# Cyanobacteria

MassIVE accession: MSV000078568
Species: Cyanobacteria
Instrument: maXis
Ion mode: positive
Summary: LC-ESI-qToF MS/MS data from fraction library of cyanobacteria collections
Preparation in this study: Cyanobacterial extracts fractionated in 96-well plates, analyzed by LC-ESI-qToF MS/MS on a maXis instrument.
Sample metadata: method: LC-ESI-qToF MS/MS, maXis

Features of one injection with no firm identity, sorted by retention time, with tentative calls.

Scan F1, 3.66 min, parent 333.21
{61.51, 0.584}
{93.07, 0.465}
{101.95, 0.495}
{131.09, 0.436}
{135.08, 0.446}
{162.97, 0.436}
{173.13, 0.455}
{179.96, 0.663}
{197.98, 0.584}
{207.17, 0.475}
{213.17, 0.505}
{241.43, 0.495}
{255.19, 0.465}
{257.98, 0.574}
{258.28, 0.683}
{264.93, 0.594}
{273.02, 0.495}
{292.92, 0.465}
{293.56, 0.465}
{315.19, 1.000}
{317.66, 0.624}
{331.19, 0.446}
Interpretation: Ion formula probably C20H29O4+. A better scan would help confirm this.

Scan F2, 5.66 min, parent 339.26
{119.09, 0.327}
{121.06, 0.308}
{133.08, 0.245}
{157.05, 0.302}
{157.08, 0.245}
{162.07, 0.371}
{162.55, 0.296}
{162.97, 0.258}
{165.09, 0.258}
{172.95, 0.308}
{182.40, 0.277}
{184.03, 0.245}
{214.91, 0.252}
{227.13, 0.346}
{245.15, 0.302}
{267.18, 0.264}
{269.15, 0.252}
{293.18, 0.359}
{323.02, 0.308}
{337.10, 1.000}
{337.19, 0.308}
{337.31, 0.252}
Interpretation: Ion formula probably C20H35O4+. A better scan would help confirm this.

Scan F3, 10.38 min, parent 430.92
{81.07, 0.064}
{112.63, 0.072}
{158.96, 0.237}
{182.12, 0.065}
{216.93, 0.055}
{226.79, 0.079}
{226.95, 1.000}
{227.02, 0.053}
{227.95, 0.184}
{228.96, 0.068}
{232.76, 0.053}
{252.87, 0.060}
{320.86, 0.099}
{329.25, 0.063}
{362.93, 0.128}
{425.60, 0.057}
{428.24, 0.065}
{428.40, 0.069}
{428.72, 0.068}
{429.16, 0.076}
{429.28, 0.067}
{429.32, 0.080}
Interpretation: Reads as inorganic or metal-containing ion. A better scan would help confirm this.

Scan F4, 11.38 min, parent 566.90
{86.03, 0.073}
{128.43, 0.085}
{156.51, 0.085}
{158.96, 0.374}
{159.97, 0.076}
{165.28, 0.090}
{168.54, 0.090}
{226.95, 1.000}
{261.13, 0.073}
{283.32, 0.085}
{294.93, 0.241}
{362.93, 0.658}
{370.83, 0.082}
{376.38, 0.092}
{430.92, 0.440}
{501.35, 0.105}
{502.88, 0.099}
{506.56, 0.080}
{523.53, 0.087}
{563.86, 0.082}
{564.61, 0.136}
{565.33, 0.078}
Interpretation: Reads as inorganic or metal-containing ion. A better scan would help confirm this.

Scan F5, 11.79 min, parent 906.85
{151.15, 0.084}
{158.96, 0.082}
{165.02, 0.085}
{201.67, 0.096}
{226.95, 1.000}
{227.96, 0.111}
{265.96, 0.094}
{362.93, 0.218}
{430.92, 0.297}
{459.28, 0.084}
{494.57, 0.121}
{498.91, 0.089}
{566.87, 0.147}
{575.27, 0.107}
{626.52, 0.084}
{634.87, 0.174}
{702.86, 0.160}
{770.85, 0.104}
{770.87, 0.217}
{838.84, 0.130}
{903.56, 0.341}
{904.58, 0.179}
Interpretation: Ion formula probably C57H112NO6+. A better scan would help confirm this.

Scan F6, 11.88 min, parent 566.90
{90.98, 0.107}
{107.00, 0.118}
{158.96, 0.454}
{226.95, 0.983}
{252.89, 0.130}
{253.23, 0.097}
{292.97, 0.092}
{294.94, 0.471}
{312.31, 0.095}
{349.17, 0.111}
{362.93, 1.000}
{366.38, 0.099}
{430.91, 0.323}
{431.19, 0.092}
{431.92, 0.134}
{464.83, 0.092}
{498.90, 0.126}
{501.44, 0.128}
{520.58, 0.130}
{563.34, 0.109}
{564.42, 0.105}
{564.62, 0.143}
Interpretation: Reads as inorganic or metal-containing ion. A better scan would help confirm this.

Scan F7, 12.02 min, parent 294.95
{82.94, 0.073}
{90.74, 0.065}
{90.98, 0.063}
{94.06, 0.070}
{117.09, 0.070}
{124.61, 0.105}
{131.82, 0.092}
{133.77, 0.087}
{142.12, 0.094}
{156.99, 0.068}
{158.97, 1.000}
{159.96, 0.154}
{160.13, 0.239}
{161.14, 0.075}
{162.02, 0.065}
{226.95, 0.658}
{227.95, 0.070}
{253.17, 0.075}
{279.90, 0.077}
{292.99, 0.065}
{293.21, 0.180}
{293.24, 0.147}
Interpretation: Reads as inorganic or metal-containing ion. A better scan would help confirm this.

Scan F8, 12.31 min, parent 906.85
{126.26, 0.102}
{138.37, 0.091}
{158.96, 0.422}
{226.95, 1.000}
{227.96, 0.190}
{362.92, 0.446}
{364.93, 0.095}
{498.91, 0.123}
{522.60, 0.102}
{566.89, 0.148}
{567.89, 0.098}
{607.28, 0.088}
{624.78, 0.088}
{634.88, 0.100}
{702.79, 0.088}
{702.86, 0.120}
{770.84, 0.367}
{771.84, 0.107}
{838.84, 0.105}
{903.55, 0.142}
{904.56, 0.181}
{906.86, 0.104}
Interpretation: Ion formula probably C57H112NO6+. A better scan would help confirm this.

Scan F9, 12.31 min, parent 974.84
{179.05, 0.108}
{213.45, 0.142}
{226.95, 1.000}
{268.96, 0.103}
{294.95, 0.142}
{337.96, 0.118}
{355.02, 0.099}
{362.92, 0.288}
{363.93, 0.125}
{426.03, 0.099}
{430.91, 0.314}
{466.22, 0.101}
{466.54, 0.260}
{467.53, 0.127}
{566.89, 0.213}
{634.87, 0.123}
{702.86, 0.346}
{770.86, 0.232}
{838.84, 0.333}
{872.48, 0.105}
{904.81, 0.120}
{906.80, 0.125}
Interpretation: Ion formula probably C58H113NNaO8+. Another ion of the same compound would help confirm this.

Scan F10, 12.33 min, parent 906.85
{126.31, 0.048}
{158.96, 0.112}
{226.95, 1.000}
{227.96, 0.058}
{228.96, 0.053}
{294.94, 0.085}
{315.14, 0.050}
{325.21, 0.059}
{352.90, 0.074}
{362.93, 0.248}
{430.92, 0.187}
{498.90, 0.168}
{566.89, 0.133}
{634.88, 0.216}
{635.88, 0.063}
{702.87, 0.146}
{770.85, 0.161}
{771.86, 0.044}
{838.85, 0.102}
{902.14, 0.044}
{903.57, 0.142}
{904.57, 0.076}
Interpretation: Ion formula probably C57H112NO6+. A better scan would help confirm this.

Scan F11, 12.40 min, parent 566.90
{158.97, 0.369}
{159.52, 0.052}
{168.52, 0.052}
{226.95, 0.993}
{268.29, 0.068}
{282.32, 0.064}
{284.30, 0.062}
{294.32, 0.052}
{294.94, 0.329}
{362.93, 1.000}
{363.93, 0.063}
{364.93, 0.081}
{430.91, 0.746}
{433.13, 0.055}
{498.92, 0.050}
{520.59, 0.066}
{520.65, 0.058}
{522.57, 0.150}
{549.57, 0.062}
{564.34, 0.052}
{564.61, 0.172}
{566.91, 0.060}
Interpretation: Reads as inorganic or metal-containing ion. A better scan would help confirm this.
